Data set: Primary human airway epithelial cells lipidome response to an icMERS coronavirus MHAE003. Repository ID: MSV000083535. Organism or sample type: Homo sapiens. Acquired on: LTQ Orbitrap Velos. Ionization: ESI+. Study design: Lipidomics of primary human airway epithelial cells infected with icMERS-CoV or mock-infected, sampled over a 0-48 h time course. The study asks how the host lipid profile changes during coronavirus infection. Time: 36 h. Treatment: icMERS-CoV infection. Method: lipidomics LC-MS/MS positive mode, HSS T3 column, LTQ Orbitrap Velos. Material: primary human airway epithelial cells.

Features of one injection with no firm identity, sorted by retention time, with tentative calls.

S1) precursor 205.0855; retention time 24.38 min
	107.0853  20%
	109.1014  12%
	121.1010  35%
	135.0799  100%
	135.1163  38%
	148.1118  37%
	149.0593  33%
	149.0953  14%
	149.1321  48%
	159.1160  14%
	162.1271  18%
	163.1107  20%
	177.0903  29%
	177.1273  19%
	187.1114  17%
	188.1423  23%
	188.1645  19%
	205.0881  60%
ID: The ion is C12H13O3+.

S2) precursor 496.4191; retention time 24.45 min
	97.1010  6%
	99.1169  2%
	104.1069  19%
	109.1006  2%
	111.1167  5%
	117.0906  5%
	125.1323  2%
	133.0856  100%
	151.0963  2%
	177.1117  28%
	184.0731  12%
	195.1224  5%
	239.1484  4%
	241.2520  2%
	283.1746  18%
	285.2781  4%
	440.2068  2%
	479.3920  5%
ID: [M+NH4]+ of C26H54O7; a weak lead is 3,6,9,12,15,18-Hexaoxadotriacontan-1-ol, CCCCCCCCCCCCCCOCCOCCOCCOCCOCCOCCO or something close to it. Likely class: Organooxygen compounds.
Ranked candidates for C26H54O7 [M+NH4]+: 0.41 3,6,9,12,15,18-Hexaoxadotriacontan-1-ol, CCCCCCCCCCCCCCOCCOCCOCCOCCOCCOCCO; 0.07 CCCCCCCCCCCCC(C)OCCOCCOCCOCCOCCOCCO (in silico); 0.52 not listed
Peak assignments: 97.1010: C7H13+; 111.1167: C8H15+; 117.0906: C6H13O2+; 195.1224: C8H19O5+; 283.1746: C12H27O7+; 479.3920: C26H55O7+ (loss of NH3)

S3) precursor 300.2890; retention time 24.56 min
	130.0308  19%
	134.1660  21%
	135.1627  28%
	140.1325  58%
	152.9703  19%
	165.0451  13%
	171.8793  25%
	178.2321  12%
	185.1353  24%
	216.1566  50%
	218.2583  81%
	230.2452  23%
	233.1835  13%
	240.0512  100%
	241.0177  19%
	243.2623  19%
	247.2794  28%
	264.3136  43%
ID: The ion is C18H38NO2+. Much of the strong signal is not assigned to this ion.

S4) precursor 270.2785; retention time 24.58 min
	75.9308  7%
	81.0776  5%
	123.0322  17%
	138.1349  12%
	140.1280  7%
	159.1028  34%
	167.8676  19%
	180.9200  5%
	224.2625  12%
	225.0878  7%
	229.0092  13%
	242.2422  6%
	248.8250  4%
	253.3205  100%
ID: Tentative composition C17H36NO+. A better scan would help confirm this. Much of the strong signal is not assigned to this ion.

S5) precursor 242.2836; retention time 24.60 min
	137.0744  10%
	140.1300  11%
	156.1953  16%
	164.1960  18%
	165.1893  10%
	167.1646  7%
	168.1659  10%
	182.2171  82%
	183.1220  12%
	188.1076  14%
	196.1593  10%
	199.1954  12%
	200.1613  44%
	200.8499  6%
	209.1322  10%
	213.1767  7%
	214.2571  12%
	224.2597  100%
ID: The ion is C16H36N+. Much of the strong signal is not assigned to this ion.

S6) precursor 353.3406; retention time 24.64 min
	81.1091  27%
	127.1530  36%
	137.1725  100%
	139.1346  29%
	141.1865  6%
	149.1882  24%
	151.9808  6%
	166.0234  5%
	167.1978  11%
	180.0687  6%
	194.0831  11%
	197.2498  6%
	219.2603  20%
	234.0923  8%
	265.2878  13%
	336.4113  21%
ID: The ion is C23H45O2+. A better scan would help confirm this. Much of the strong signal is not assigned to this ion.

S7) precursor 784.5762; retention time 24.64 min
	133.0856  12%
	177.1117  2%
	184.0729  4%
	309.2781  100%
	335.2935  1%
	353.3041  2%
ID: Ion C40H82NO13+, likely [M+NH4]+ of C40H78O13; structure open.
Ranked candidates for C40H78O13 [M+NH4]+: 0.18 CCCCCCCCC=CCCCCCCCC(=O)OCCOCCOCCOCCOCCOCCOCCOCCOCCOCCOCCO (in silico); 0.82 not listed
Peak assignments: 133.0856: C6H13O3+; 309.2781: C20H37O2+

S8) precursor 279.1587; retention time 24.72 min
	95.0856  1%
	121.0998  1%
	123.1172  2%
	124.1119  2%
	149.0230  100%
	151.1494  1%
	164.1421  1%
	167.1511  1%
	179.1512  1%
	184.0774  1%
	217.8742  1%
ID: [M+H]+ of C16H22O4; a weak lead is Dibutyl phthalate, CCCCOC(=O)c1ccccc1C(=O)OCCCC or something close to it. Likely class: Benzene and substituted derivatives.
Ranked candidates for C16H22O4 [M+H]+: 0.52 Dibutyl phthalate, CCCCOC(=O)c1ccccc1C(=O)OCCCC; 0.07 Diisobutyl phthalate, CC(C)COC(=O)c1ccccc1C(=O)OCC(C)C; 0.05 MEHP, CCCCC(CC)COC(=O)c1ccccc1C(=O)O; 0.36 not listed
Peak assignments: 149.0230: C8H5O3+ (loss of C8H18O)

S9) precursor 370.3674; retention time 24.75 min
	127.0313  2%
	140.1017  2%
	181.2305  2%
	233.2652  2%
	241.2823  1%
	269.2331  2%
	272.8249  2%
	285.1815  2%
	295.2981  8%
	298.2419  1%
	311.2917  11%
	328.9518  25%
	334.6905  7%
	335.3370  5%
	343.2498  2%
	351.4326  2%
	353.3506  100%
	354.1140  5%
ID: Tentative composition C23H48NO2+. A better scan would help confirm this. Much of the strong signal is not assigned to this ion.

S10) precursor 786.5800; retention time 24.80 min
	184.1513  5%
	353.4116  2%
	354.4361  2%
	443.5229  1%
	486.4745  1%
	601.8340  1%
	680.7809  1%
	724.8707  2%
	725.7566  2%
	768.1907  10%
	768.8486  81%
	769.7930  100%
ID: Tentative composition C40H82NO13+. What was isolated is the M+2 isotope of that ion.

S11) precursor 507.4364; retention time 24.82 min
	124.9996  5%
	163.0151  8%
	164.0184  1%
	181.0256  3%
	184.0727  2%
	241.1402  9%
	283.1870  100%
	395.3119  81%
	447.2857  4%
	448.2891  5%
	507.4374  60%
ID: Formula candidates: C30H60NaO4+ (85% of fragment height).

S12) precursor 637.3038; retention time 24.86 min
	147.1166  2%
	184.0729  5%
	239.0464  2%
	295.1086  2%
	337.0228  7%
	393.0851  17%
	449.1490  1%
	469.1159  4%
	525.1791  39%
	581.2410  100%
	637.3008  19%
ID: Losses from the precursor: C4H8 to 581.2410. Formula candidates: C29H49O15+ (92% of fragment height). If right, neutral C29H48O15, [M+H]+. Assuming C29H49O15+: main product ions: 581.2410 C25H41O15+, 525.1791 C21H33O15+, 469.1159 C17H25O15+, 393.0851 C11H21O15+, 337.0228 C7H13O15+.

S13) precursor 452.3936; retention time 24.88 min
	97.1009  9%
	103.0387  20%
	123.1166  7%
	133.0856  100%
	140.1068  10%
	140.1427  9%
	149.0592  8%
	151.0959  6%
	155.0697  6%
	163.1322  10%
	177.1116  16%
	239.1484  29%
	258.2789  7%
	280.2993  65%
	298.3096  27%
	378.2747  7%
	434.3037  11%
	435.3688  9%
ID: [M+NH4]+ of C24H50O6; a weak lead is CCCCCCCCCCCCCCOCCOCCOCCOCCOCCO or something close to it. Likely class: Organooxygen compounds.
Ranked candidates for C24H50O6 [M+NH4]+: 0.68 CCCCCCCCCCCCCCOCCOCCOCCOCCOCCO; 0.32 not listed
Peak assignments: 97.1009: C7H13+; 103.0387: C4H7O3+; 123.1166: C9H15+; 151.0959: C6H15O4+; 155.0697: C8H11O3+; 163.1322: C8H19O3+; 239.1484: C10H23O6+; 258.2789: C16H36NO+ (loss of C8H18O5); 435.3688: C24H51O6+ (loss of NH3)

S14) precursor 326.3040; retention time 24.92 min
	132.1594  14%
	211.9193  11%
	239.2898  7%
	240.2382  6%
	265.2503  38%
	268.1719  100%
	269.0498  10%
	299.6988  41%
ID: The ion is C20H40NO2+. Much of the strong signal is not assigned to this ion.

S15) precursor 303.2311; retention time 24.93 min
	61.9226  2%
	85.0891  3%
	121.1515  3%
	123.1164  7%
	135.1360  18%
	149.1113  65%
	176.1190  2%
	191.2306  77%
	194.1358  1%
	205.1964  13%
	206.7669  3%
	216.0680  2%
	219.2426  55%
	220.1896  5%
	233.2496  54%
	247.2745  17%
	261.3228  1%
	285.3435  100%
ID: The ion is C20H31O2+. A better scan would help confirm this. Much of the strong signal is not assigned to this ion.

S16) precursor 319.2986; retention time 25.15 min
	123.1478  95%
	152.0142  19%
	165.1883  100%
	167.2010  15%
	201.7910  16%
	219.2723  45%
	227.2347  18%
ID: The ion is C22H39O+. A better scan would help confirm this. Much of the strong signal is not assigned to this ion.

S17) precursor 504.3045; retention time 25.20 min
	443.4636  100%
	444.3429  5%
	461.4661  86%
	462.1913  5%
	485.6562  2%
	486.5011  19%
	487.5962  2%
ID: The ion is C23H48NNaO7P+. A better scan would help confirm this. Much of the strong signal is not assigned to this ion.

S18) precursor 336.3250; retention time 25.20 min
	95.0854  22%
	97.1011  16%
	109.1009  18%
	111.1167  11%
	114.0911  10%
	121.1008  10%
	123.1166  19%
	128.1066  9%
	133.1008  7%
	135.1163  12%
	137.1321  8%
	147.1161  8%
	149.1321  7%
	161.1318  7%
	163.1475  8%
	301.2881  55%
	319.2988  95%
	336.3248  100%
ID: Tentatively the lipid FA 22:2 amide (C22H41NO, [M+H]+).
Peak assignments: 95.0854: C7H11+; 97.1011: C7H13+; 109.1009: C8H13+; 111.1167: C8H15+; 114.0911: C6H12NO+; 121.1008: C9H13+; 123.1166: C9H15+; 128.1066: C7H14NO+; 133.1008: C10H13+; 135.1163: C10H15+; 137.1321: C10H17+ (loss of C12H25NO); 147.1161: C11H15+ (loss of C11H27NO); 149.1321: C11H17+ (loss of C11H25NO); 161.1318: C12H17+ (loss of C10H25NO); 163.1475: C12H19+ (loss of C10H23NO); 301.2881: C22H37+ (loss of H2O + NH3); 319.2988: C22H39O+ (loss of NH3); 336.3248: precursor

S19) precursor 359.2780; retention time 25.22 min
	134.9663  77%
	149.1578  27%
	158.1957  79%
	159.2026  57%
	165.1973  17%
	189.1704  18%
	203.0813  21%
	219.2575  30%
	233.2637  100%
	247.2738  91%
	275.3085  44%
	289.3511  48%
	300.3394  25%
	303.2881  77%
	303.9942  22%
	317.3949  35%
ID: Tentative composition C20H39O5+. This ion alone may not settle the call. Much of the strong signal is not assigned to this ion.

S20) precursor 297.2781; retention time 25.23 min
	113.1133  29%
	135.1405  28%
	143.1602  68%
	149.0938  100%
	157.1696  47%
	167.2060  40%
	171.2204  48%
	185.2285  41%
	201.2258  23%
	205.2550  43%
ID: Tentative composition C19H37O2+. A better scan would help confirm this. Much of the strong signal is not assigned to this ion.

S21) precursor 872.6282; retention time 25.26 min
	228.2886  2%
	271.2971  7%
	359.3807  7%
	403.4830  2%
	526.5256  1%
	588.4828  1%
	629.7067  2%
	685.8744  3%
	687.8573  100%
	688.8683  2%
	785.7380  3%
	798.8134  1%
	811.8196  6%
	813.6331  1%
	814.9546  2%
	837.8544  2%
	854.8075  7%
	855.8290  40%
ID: The ion is C44H90NO15+. A better scan would help confirm this. Much of the strong signal is not assigned to this ion.

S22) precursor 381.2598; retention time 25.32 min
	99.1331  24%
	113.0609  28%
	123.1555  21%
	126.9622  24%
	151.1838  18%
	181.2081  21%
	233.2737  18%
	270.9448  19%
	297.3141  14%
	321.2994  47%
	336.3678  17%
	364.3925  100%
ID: The ion is C20H38NaO5+. A better scan would help confirm this.

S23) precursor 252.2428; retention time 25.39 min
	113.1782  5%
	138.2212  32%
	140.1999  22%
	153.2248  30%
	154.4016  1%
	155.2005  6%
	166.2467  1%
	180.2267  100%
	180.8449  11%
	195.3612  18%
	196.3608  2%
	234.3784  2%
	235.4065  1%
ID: The ion is C15H30N3+. A better scan would help confirm this. Much of the strong signal is not assigned to this ion.

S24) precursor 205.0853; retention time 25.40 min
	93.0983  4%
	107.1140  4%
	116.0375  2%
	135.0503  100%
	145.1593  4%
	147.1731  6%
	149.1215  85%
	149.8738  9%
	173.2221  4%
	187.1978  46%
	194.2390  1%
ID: The ion is C12H13O3+. A better scan would help confirm this. Much of the strong signal is not assigned to this ion.

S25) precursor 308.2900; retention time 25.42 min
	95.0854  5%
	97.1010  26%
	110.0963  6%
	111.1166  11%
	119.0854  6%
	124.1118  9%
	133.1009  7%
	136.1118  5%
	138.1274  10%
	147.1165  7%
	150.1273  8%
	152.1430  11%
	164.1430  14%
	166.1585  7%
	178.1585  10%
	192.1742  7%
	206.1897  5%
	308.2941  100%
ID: Fragments with one fitting formula: 97.1010 C7H13+, 95.0854 C7H11+.
